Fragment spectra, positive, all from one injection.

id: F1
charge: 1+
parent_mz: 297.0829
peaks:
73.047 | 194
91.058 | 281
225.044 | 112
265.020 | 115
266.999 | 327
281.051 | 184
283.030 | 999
Reads as iron adduct ion (FeC10H25O4S+). Confidence 0.68. It comes off at 612 s.

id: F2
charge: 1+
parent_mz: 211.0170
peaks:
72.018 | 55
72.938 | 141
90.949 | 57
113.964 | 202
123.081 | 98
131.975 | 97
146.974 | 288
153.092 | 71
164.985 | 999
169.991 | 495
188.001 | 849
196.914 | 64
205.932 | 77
Reads as inorganic or metal-containing ion. Confidence 0.80. It comes off at 626 s.

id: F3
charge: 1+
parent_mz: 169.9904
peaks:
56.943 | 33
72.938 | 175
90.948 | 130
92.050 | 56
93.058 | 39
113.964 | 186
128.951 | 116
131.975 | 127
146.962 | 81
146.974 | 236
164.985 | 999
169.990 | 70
Reads as inorganic or metal-containing ion. Confidence 0.80. It comes off at 627 s.

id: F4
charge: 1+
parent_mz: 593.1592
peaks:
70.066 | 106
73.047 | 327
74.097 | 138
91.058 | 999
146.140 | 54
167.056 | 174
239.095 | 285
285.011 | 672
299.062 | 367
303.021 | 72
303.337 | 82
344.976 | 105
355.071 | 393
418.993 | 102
Reads as siloxane background ion. Confidence 0.95. It comes off at 633 s.

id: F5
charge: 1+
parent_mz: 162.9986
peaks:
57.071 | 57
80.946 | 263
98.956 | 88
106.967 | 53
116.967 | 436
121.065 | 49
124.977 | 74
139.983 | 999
Reads as inorganic or metal-containing ion. Confidence 0.80. It comes off at 633 s.

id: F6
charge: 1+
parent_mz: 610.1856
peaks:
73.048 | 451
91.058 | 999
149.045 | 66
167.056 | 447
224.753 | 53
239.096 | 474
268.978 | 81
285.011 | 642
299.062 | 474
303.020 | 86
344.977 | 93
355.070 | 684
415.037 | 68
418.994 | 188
Reads as siloxane background ion. Confidence 0.95. It comes off at 635 s.

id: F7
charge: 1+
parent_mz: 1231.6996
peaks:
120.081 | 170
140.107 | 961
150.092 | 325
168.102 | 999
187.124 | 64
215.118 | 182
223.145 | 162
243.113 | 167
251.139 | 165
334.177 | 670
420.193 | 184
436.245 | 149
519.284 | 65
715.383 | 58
No annotation. It comes off at 645 s.

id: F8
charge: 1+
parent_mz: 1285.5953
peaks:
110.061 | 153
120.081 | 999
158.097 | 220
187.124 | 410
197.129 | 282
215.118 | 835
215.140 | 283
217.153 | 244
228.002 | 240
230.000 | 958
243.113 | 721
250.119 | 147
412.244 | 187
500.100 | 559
Unassigned. It comes off at 647 s.

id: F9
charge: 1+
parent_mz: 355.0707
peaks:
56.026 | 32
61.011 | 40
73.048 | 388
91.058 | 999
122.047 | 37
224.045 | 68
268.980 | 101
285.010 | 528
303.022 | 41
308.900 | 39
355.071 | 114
Reads as siloxane background ion. Confidence 0.95. It comes off at 655 s.

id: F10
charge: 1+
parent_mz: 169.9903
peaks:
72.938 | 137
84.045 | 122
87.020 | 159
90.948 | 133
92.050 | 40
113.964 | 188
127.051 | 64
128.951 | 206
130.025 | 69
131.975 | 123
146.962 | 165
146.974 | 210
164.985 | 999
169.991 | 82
Reads as inorganic or metal-containing ion. Confidence 0.80. It comes off at 662 s.

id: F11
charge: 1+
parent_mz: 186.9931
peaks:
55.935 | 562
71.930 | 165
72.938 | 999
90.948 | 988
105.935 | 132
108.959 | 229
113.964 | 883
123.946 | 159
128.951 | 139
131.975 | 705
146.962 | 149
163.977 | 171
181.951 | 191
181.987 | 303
Reads as inorganic or metal-containing ion. Confidence 0.80. It comes off at 663 s.

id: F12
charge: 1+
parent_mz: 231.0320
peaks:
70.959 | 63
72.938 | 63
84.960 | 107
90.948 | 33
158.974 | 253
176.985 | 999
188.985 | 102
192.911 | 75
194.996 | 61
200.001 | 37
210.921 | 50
Reads as inorganic or metal-containing ion. Confidence 0.65. It comes off at 671 s.

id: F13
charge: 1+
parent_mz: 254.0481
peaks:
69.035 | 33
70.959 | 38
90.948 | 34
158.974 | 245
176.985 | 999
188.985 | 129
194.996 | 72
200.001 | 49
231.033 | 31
Reads as inorganic or metal-containing ion. Confidence 0.80. It comes off at 675 s.

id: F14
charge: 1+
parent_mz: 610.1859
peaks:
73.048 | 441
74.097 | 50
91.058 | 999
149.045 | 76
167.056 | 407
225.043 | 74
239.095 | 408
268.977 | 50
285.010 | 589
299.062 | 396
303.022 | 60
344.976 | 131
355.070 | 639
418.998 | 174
Reads as siloxane background ion. Confidence 0.95. It comes off at 678 s.

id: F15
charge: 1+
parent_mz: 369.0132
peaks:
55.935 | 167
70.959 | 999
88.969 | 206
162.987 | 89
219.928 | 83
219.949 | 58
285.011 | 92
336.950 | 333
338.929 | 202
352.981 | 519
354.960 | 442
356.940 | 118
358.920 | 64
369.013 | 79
Reads as inorganic or metal-containing ion. Confidence 0.80. It comes off at 679 s.

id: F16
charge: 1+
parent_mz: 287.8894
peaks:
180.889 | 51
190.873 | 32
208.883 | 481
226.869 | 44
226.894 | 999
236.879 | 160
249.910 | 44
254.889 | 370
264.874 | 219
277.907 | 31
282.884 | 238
Reads as inorganic or metal-containing ion. Confidence 0.80. It comes off at 679 s.

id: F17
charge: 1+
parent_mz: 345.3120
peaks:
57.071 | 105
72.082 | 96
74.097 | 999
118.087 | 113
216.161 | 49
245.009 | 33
Not annotated. It comes off at 681 s.

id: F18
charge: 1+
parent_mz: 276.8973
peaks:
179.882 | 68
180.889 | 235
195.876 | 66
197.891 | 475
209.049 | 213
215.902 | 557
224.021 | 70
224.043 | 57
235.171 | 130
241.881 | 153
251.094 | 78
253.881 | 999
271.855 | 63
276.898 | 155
Reads as inorganic or metal-containing ion. Confidence 0.80. It comes off at 681 s.

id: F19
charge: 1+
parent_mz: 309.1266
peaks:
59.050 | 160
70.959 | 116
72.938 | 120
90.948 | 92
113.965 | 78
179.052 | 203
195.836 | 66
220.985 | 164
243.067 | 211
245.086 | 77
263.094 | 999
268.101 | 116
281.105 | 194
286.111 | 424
Reads as iron adduct ion (FeC14H25N2O2+). Confidence 0.58. It comes off at 682 s.

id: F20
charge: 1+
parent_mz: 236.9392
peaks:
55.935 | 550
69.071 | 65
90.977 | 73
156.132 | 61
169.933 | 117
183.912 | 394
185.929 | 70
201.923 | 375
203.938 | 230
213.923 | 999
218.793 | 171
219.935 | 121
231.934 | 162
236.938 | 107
Reads as inorganic or metal-containing ion. Confidence 0.80. It comes off at 683 s.

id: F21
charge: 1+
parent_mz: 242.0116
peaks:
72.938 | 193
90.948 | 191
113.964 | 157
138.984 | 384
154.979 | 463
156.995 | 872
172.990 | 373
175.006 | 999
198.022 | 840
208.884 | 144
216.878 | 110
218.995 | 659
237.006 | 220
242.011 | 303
Reads as iron adduct ion (FeC8H12NO4+). Confidence 0.91. It comes off at 685 s.

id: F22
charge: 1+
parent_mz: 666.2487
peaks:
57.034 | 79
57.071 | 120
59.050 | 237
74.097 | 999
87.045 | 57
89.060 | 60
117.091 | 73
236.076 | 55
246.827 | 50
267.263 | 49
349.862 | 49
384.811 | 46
Formula candidates: C24H44NO20+ (57% of fragment height). It comes off at 685 s.

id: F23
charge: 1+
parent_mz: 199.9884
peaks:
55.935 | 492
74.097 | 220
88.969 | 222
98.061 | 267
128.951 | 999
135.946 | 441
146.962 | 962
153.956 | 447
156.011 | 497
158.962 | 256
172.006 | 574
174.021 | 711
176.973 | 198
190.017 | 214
Reads as iron adduct ion (FeC5H8N2O3+). Confidence 0.95. It comes off at 686 s.

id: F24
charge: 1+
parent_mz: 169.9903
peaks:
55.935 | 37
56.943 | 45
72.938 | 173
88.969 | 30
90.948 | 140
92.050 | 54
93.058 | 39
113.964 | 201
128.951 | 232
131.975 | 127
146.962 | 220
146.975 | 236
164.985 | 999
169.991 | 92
Reads as inorganic or metal-containing ion. Confidence 0.80. It comes off at 687 s.

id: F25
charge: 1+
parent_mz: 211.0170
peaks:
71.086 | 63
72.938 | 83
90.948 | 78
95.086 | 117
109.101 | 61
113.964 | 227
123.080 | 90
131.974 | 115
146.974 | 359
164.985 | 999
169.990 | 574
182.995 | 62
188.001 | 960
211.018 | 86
Reads as inorganic or metal-containing ion. Confidence 0.80. It comes off at 687 s.

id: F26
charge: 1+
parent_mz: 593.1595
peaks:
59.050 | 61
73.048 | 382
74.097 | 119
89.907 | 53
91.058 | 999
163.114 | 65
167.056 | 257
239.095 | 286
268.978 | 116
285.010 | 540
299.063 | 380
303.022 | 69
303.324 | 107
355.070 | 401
Reads as siloxane background ion. Confidence 0.95. It comes off at 690 s.

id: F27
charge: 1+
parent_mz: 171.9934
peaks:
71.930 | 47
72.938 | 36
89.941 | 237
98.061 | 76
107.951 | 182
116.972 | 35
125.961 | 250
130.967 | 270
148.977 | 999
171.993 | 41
Reads as inorganic or metal-containing ion. Confidence 0.80. It comes off at 692 s.

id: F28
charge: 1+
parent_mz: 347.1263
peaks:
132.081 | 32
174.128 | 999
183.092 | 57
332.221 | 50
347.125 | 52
The ion is C20H20NaO4+. Another ion of the same compound would help confirm this. Much of the strong signal is not assigned to this ion. It comes off at 699 s.

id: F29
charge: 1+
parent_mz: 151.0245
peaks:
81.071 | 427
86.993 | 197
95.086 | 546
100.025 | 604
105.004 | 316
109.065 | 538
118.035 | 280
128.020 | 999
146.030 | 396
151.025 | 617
No annotation. It comes off at 731 s.

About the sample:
Instrument: Q Exactive HF
Run type: standard
Title: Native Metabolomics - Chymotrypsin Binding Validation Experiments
